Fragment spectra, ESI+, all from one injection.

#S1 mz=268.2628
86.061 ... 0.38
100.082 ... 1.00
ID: Ion formula probably C17H34NO+. Much of the strong signal is not assigned to this ion. Elutes at 560 s.

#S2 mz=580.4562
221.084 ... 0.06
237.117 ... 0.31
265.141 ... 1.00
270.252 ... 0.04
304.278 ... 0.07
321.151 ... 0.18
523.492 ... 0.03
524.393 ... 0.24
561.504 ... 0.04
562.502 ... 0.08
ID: Neutral losses: C4H8 to 524.393. Ion formula probably C34H62NO6+. A better scan would help confirm this. Much of the strong signal is not assigned to this ion. Elutes at 608 s.

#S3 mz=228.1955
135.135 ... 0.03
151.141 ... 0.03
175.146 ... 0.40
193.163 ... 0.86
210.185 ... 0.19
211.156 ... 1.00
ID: Neutral losses: H2O to 210.185. Ion formula C13H26NO2+; adduct and structure open. A better scan would help confirm this. Much of the strong signal is not assigned to this ion. Elutes at 614 s.

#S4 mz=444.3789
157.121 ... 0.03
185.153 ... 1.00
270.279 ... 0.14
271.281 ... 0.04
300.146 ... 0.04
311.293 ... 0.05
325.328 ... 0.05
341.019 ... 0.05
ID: Tentative formulas, best first: C24H50N3O4+ (score 0.24, explains 50%). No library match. Elutes at 612 s.

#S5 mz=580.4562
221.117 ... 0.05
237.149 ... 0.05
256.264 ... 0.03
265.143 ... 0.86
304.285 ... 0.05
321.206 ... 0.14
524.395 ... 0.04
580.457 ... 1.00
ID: Ion formula probably C34H62NO6+. A better scan would help confirm this. Elutes at 596 s.

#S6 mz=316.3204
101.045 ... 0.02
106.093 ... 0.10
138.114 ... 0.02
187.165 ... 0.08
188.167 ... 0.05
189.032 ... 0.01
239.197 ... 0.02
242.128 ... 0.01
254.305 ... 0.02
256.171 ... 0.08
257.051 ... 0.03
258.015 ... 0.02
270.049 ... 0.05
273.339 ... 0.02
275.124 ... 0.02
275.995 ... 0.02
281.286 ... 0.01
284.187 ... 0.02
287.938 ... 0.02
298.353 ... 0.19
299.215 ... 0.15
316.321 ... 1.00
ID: Ion formula probably C19H42NO2+. Elutes at 585 s.

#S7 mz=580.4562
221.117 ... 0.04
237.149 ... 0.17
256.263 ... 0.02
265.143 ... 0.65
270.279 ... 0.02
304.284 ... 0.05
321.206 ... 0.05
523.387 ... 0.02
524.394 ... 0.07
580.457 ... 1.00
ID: Neutral losses: C4H8 to 524.394. Ion formula probably C34H62NO6+. A better scan would help confirm this. Elutes at 607 s.

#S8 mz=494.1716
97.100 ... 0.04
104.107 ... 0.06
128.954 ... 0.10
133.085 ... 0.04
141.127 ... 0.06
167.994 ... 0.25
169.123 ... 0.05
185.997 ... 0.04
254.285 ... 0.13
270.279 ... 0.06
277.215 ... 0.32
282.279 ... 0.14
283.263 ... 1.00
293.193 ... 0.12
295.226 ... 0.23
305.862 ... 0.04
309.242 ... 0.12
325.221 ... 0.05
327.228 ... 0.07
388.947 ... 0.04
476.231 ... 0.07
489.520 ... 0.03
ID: Fragments with one fitting formula: 141.127 C9H17O+, 104.107 C5H14NO+. No formula scored well. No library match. Elutes at 563 s.

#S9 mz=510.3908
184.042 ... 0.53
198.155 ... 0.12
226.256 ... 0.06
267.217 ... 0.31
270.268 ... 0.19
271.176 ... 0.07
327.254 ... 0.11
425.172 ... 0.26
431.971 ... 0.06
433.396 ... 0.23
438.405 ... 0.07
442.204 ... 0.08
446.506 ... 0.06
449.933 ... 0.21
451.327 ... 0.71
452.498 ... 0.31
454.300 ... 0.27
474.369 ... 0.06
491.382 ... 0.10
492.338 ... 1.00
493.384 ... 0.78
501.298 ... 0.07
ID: Ion formula probably C26H57NO6P+. Much of the strong signal is not assigned to this ion. Elutes at 593 s.

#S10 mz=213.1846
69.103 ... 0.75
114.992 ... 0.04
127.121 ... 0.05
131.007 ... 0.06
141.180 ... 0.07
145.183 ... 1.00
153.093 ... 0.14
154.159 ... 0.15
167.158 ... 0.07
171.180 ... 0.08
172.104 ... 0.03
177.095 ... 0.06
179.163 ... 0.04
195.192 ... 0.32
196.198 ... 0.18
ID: Ion formula C13H25O2+; adduct and structure open. A better scan would help confirm this. Much of the strong signal is not assigned to this ion. Elutes at 630 s.

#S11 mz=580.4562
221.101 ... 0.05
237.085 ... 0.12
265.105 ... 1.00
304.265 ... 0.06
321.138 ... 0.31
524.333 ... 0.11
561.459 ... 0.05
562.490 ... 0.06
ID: Ion formula probably C34H62NO6+. A better scan would help confirm this. Elutes at 598 s.

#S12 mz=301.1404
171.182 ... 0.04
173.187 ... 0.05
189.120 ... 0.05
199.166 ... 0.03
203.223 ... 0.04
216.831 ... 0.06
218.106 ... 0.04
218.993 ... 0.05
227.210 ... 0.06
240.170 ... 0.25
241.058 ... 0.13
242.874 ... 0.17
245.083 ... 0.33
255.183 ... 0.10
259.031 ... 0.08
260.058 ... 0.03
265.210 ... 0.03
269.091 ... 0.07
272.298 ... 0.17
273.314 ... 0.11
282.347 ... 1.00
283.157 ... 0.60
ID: Ion formula probably C16H22NaO4+. Elutes at 628 s.

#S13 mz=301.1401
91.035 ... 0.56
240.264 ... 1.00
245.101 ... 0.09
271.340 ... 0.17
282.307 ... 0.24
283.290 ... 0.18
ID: Ion formula probably C16H22NaO4+. A better scan would help confirm this. Elutes at 557 s.

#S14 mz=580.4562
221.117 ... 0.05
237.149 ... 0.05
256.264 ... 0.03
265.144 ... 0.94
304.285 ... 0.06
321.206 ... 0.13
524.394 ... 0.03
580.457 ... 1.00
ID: Ion formula probably C34H62NO6+. A better scan would help confirm this. Elutes at 587 s.

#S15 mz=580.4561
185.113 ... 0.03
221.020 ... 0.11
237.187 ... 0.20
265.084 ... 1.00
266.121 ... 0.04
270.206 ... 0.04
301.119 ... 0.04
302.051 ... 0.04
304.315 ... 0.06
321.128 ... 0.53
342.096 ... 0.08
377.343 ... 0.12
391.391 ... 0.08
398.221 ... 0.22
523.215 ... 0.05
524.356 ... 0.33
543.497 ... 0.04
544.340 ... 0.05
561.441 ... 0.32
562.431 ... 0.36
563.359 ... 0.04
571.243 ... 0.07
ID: Ion formula probably C34H62NO6+. A better scan would help confirm this. Elutes at 579 s.

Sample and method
Source: Homo sapiens
Study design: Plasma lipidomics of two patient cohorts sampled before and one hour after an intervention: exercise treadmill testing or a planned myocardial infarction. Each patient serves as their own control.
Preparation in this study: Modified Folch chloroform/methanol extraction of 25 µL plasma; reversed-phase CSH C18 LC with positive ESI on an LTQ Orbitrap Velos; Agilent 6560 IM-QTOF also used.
Extract: modified Folch chloroform/methanol
Material: plasma
Method: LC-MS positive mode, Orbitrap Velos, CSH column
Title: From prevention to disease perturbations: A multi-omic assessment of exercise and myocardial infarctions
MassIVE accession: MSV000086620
